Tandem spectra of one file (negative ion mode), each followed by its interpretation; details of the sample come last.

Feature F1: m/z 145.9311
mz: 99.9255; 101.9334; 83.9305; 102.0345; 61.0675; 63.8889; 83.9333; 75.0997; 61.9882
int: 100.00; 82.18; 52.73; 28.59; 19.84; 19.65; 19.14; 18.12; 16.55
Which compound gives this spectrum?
Reads as inorganic or metal-containing ion. Elutes at 6.1 min. CE 35.

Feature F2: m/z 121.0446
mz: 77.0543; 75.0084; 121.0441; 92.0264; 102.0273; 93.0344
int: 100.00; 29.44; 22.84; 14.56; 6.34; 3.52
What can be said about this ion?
Neutral losses: CO2 to 77.0543. Formula: undetermined. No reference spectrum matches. The spectrum may be mixed. Elutes at 6.2 min. CE 35.

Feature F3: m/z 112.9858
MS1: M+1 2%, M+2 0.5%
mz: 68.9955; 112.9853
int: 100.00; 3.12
label: CF3- (CO2 lost); C2F3O2- precursor
What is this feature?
Likely Trifluoroacetic acid, O=C(O)C(F)(F)F (C2HF3O2, [M-H]-). This scan alone may not settle the call. Elutes at 6.2 min. CE 35.
Possible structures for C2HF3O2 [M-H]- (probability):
  0.77 Trifluoroacetic acid, O=C(O)C(F)(F)F
  0.23 other

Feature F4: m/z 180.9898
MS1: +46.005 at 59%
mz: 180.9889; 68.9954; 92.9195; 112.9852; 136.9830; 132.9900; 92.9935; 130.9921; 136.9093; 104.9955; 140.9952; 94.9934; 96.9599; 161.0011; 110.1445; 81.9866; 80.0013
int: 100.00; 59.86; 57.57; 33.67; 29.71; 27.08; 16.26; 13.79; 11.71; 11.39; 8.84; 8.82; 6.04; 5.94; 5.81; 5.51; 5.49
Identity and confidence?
Ion formula C4F7-; adduct and structure open. This ion alone may not settle the call. Elutes at 6.2 min. CE 35.

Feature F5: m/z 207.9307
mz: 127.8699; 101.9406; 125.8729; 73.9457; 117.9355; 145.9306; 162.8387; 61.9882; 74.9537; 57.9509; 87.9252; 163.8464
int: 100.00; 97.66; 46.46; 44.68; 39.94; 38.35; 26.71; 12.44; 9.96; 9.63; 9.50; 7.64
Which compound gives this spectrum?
Reads as inorganic or metal-containing ion. Elutes at 6.1 min. CE 35.

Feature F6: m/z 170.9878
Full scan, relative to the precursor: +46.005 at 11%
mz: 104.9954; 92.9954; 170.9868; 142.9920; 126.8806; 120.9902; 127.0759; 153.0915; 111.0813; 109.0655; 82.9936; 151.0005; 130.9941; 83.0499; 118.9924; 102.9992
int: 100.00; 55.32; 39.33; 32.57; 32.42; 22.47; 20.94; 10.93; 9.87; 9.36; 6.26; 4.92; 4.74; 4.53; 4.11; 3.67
label: C4F3- (CF2O lost); C3F3- (C2F2O lost); C5F5O- precursor; C4F5- (CO lost); -; C4F3O- (CF2 lost); -; -; -; -; C4FO- (CF4 lost); -; -; -; -; -
Which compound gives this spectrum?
Tentative composition C5F5O-. Elutes at 6.2 min. CE 35.
Possible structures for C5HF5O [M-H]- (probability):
  0.07 3,4,4,5,5-pentafluorocyclopent-2-en-1-one, O=C1C=C(F)C(F)(F)C1(F)F
  0.04 2,3,4,5,6-pentafluoro-2H-pyran, FC1=C(F)C(F)=C(F)C(F)O1
  0.04 O=C1C(F)=CC(F)(F)C1(F)F (in silico)
  0.85 other

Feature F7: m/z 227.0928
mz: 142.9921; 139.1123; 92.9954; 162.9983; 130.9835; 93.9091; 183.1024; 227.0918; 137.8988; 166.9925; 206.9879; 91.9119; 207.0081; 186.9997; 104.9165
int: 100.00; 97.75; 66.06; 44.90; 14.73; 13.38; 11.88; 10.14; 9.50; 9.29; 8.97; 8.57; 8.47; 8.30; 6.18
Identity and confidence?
Tentative composition C11H15O5-. This spectrum alone may not be enough to confirm it. Much of the strong signal is not assigned to this ion. The spectrum may be mixed. Elutes at 6.1 min. CE 35.

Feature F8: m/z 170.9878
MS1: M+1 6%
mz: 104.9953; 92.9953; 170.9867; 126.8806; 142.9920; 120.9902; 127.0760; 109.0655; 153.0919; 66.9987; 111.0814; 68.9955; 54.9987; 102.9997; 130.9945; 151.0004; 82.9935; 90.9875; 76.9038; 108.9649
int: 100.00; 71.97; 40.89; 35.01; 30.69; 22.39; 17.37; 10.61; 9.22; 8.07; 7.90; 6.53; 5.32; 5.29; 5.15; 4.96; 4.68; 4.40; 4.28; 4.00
label: C4F3- (CF2O lost); C3F3- (C2F2O lost); C5F5O- precursor; -; C4F5- (CO lost); C4F3O- (CF2 lost); -; -; -; C4F-; -; CF3-; C3F-; -; -; -; C4FO- (CF4 lost); -; -; -
Best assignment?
Tentative composition C5F5O-. Elutes at 6.2 min. CE 35.
Possible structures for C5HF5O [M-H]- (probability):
  0.07 3,4,4,5,5-pentafluorocyclopent-2-en-1-one, O=C1C=C(F)C(F)(F)C1(F)F
  0.04 2,3,4,5,6-pentafluoro-2H-pyran, FC1=C(F)C(F)=C(F)C(F)O1
  0.04 O=C1C(F)=CC(F)(F)C1(F)F (in silico)
  0.85 other

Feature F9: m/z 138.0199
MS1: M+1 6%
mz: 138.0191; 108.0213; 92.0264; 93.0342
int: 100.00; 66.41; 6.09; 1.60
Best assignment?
Ion formula C6H4NO3-; adduct and structure open. This scan alone may not settle the call. Elutes at 6.2 min. CE 35.

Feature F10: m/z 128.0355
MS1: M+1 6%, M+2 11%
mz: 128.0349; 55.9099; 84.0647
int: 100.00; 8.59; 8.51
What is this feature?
Ion formula C5H6NO3-; adduct and structure open. This scan alone may not settle the call. Elutes at 6.2 min. CE 35.

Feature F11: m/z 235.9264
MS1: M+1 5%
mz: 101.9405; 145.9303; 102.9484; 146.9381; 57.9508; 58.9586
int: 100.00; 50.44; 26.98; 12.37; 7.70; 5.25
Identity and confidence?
Reads as inorganic or metal-containing ion. Elutes at 6.2 min. CE 35.

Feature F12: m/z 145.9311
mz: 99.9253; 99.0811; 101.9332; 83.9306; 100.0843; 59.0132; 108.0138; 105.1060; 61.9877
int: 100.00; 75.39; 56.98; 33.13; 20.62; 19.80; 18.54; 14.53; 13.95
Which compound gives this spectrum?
Reads as inorganic or metal-containing ion. Elutes at 6.2 min. CE 35.

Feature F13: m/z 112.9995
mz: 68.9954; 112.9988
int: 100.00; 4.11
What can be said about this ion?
Ion formula C3HN2O3-; adduct and structure open. Much of the strong signal is not assigned to this ion. The spectrum may be mixed. Elutes at 6.2 min. CE 35.

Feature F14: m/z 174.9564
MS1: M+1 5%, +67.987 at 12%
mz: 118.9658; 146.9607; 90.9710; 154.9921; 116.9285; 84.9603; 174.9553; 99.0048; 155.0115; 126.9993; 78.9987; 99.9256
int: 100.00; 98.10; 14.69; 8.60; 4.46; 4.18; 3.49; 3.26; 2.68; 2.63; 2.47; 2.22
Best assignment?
Probably not a sample metabolite as such: calcium adduct ion, CaC3H3O6-. Elutes at 6.2 min. CE 35.

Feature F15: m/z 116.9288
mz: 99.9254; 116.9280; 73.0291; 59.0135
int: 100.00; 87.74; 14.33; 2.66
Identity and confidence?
Reads as inorganic or metal-containing ion. This scan alone may not settle the call. Elutes at 6.1 min. CE 35.

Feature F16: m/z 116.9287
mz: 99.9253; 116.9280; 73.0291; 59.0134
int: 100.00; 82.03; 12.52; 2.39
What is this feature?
Reads as inorganic or metal-containing ion. This scan alone may not settle the call. Elutes at 6.1 min. CE 35.

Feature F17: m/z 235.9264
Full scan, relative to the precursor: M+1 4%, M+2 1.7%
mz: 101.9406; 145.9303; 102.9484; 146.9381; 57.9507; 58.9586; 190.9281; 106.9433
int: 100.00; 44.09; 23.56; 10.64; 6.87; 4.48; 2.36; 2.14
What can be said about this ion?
Reads as inorganic or metal-containing ion. Elutes at 6.1 min. CE 35.

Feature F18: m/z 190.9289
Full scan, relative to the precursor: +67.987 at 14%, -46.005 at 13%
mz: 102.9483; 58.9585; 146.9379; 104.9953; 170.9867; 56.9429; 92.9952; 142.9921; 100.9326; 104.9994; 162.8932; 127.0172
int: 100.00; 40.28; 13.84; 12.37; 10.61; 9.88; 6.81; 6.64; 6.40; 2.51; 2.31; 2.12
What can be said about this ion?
Reads as inorganic or metal-containing ion. Elutes at 6.2 min. CE 35.

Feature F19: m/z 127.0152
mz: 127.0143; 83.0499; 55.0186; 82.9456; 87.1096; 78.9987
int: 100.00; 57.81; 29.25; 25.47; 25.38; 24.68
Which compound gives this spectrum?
C4H3N2O3-; most likely C4H4N2O3 as [M-H]-. No structure assigned. The spectrum may be mixed. Elutes at 6.2 min. CE 35.

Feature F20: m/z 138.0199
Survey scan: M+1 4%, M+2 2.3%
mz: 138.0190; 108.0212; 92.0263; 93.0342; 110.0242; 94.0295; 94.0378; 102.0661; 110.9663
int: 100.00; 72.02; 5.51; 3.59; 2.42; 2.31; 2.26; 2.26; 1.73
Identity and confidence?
Ion formula C6H4NO3-; adduct and structure open. This scan alone may not settle the call. Elutes at 6.2 min. CE 35.

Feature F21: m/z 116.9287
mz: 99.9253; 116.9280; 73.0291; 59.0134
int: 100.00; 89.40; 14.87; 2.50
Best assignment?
Reads as inorganic or metal-containing ion. This scan alone may not settle the call. Elutes at 6.2 min. CE 35.

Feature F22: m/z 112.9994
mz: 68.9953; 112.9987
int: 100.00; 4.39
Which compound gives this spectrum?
Ion formula C3HN2O3-; adduct and structure open. Much of the strong signal is not assigned to this ion. The spectrum may be mixed. Elutes at 6.1 min. CE 35.

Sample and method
Species: Homo sapiens
Instrument: Thermo Orbitrap Fusion Lumos Tribrid
Preparation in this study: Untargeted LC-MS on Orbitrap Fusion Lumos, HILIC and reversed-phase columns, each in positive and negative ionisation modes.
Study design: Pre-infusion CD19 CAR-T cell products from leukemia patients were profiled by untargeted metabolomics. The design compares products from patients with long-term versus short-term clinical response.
Method: reversed-phase negative mode
Clinical group: leukemia
Material: pre-infusion CD19 CAR-T cells
Sample metadata: outcome: Long term responders
Data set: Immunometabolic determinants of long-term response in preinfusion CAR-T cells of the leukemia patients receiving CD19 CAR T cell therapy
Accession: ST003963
